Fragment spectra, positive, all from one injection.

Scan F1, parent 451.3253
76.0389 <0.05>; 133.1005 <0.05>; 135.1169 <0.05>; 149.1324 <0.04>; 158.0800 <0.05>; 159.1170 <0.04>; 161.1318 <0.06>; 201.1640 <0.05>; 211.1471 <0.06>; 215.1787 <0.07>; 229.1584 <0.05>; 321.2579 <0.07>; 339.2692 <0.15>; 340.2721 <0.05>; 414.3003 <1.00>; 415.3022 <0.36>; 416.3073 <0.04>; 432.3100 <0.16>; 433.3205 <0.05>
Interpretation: [M+H]+ of C26H43NO5: Glycoursodeoxycholic acid, CC(CCC(=O)NCC(=O)O)C1CCC2C3C(O)CC4CC(O)CCC4(C)C3CCC12C, or an isomer much like it. Likely class: Steroids and steroid derivatives. The selected precursor is its M+1 isotope peak. tR 4.6 min.

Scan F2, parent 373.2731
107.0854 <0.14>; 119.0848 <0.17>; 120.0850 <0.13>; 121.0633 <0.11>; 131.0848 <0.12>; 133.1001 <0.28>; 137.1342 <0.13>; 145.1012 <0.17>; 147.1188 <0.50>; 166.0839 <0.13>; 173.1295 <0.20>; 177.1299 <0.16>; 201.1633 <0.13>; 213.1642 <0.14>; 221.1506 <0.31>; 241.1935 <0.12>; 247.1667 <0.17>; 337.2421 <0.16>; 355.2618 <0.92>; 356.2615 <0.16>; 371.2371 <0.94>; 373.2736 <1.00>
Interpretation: Composition C24H37O3+; not identified further. tR 4.7 min.

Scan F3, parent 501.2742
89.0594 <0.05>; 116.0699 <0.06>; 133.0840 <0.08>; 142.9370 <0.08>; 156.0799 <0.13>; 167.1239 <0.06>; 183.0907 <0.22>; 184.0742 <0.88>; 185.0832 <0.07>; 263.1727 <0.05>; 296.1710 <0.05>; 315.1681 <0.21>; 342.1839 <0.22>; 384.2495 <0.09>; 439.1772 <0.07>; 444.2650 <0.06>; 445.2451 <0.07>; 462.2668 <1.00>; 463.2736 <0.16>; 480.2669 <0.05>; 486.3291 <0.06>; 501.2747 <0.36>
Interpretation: Fragments with one fitting formula: 156.0799 C11H10N+, 116.0699 C5H10NO2+. No confident formula. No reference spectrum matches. tR 4.7 min.

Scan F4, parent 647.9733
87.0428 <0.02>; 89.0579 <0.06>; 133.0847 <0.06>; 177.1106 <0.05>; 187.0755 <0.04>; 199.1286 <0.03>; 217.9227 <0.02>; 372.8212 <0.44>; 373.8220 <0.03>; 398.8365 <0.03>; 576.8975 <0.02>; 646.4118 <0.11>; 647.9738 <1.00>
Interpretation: Reads as inorganic or metal-containing ion. tR 4.6 min.

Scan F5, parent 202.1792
84.9602 <0.03>; 156.1714 <0.05>; 165.1643 <0.03>; 174.1844 <0.62> "C10H24NO+ loss of CO"; 175.1901 <0.11>; 184.1695 <0.26> "C11H22NO+ loss of H2O"; 185.1727 <0.05>; 202.1809 <1.00> "C11H24NO2+ precursor"
Interpretation: Ion C11H24NO2+, likely [M+H]+ of C11H23NO2; structure open. A better scan would help confirm this. tR 4.6 min.

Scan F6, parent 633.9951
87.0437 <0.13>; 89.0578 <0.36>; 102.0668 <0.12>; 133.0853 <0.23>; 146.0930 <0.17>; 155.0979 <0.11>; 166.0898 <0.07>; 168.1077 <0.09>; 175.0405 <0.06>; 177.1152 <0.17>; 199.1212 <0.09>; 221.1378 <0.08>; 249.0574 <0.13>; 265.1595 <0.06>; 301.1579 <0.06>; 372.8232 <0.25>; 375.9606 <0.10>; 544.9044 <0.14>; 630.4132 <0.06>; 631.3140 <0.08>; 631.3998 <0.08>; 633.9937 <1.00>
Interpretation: Fragments with one fitting formula: 87.0437 C4H7O2+. No confident formula. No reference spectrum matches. tR 4.6 min.

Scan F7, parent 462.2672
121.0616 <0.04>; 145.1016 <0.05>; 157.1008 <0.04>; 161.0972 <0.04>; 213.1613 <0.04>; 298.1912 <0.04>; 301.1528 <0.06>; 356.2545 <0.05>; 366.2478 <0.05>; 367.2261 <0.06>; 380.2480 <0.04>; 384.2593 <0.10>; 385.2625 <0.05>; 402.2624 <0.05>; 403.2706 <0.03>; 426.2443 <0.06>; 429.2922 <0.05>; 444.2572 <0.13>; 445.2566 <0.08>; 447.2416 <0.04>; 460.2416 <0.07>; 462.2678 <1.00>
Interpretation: Precursor loses H2O to 444.2572, 2 H2O to 426.2443. Fragments with one fitting formula: 157.1008 C12H13+, 145.1016 C11H13+. No confident formula. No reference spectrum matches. tR 4.7 min.

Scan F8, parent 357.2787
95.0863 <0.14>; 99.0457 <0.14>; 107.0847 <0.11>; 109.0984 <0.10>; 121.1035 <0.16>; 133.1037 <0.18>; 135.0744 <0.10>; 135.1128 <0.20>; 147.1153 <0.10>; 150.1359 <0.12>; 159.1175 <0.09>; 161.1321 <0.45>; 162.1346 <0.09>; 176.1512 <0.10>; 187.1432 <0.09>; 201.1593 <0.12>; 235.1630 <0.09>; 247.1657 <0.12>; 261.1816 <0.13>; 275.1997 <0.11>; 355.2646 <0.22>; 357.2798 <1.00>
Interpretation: Composition C24H37O2+; not identified further. tR 4.7 min.

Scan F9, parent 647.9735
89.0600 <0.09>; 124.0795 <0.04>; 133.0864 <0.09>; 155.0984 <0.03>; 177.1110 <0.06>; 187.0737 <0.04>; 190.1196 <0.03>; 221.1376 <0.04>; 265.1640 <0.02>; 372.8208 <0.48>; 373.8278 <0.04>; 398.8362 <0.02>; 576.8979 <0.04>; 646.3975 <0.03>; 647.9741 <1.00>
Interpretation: Reads as inorganic or metal-containing ion. tR 4.6 min.

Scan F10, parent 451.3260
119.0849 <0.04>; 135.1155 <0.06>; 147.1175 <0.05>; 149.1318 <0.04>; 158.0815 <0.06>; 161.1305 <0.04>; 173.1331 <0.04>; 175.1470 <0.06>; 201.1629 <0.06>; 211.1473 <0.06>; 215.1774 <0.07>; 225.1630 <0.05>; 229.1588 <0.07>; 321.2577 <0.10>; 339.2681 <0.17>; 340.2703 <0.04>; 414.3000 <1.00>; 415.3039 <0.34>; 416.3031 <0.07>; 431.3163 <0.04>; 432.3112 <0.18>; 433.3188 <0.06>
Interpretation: Composition C23H47O8+; not identified further. May be an in-source fragment. tR 4.6 min.

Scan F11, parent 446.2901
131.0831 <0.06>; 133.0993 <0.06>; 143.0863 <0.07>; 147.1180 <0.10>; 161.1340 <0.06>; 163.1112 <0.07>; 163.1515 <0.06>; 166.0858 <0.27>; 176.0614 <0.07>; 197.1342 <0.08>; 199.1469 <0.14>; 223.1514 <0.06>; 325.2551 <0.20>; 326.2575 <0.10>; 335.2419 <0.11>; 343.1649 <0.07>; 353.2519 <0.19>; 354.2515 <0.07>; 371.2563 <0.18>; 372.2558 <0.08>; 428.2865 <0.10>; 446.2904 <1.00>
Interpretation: Best ion formula, uncertain: C26H40NO5+. A better scan would help confirm this. tR 4.7 min.

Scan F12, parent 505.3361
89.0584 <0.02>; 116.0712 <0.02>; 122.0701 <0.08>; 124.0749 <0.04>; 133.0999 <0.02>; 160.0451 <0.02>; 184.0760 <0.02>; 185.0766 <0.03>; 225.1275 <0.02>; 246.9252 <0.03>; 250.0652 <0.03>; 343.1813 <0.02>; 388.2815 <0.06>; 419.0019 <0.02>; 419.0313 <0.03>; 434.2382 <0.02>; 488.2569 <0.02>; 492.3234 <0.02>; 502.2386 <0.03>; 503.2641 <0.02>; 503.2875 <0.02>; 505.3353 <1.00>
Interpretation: Best ion formula, uncertain: C24H50NaO9+. Another ion of the same compound would help confirm this. tR 4.6 min.

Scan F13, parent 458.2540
128.0638 <0.08>; 136.0735 <0.10>; 147.1166 <0.10> "C11H15+"; 151.1146 <0.08>; 183.1159 <0.10> "C14H15+"; 213.1553 <0.08>; 227.1421 <0.10> "C16H19O+"; 254.1562 <0.08>; 280.1699 <0.09> "C19H22NO+ loss of C7H14O5"; 322.2527 <0.13> "C23H32N+ loss of C3H4O6"; 338.2430 <0.09>; 350.2525 <0.18>; 366.2421 <0.07> "C24H32NO2+ loss of C2H4O4"; 367.2220 <0.12>; 378.2358 <0.07>; 384.2535 <0.20> "C24H34NO3+ loss of C2H2O3"; 396.2506 <0.24> "C25H34NO3+ loss of CH2O3"; 402.2657 <0.11>; 440.2442 <1.00> "C26H34NO5+ loss of H2O"; 441.2497 <0.19>; 444.2567 <0.18>; 458.2539 <0.58> "C26H36NO6+ precursor"
Interpretation: Best ion formula, uncertain: C26H36NO6+. tR 4.7 min.

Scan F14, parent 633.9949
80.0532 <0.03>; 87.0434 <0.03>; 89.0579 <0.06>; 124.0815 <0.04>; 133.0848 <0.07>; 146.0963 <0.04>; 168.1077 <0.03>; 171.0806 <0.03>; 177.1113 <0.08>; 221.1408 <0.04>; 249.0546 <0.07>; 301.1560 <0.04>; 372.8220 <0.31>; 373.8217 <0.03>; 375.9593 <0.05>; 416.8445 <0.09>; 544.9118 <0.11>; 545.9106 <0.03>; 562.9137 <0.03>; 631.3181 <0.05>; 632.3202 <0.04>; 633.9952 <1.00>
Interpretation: Fragments with one fitting formula: 146.0963 C10H12N+, 87.0434 C4H7O2+. No confident formula. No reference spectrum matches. tR 4.7 min.

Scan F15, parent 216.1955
131.8250 <0.06>; 155.1001 <0.06>; 156.1724 <0.09>; 174.1842 <1.00> "C10H24NO+ loss of C2H2O"; 175.1877 <0.19>; 198.1870 <0.16>; 216.1968 <0.64> "C12H26NO2+ precursor"
Interpretation: Ion C12H26NO2+, likely [M+H]+ of C12H25NO2; structure open. A better scan would help confirm this. tR 4.6 min.
Candidates for C12H25NO2 [M+H]+, with the chance of each: 0.13 CC(=O)NCCCCCCCCCCO (in silico) | 0.04 CCCCCCCCN(CCO)C(C)=O (in silico) | 0.83 not listed

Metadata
Organism or sample type: Homo sapiens
Acquired on: maXis impact HD
Sample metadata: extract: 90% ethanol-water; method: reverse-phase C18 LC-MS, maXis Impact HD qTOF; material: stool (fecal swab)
Title: American Gut Phase 1 - Metabolomics
Repository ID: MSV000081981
